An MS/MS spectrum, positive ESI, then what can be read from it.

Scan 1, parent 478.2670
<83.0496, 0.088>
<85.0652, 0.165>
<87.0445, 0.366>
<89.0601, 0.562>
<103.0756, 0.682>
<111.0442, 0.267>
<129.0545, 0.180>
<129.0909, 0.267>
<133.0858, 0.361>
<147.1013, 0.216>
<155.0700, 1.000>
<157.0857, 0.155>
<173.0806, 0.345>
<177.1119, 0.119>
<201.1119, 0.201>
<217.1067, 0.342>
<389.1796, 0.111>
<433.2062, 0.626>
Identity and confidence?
Likely formula C22H36O10 ([M+NH4]+, ion C22H40NO10+). This scan alone may not settle the call. Estimated probability 0.81. Retention time: 255 s.
Assigned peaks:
- 83.0496: C5H7O+
- 85.0652: C5H9O+
- 87.0445: C4H7O2+
- 89.0601: C4H9O2+
- 103.0756: C5H11O2+
- 111.0442: C6H7O2+
- 129.0545: C6H9O3+
- 129.0909: C7H13O2+
- 147.1013: C7H15O3+
- 157.0857: C8H13O3+
- 173.0806: C8H13O4+
- 177.1119: C8H17O4+
- 201.1119: C10H17O4+
- 217.1067: C10H17O5+
- 389.1796: C18H29O9+ (C4H11NO lost)
- 433.2062: C20H33O10+ (C2H7N lost)

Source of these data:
Source: Homo sapiens
Instrument: Q Exactive
Preparation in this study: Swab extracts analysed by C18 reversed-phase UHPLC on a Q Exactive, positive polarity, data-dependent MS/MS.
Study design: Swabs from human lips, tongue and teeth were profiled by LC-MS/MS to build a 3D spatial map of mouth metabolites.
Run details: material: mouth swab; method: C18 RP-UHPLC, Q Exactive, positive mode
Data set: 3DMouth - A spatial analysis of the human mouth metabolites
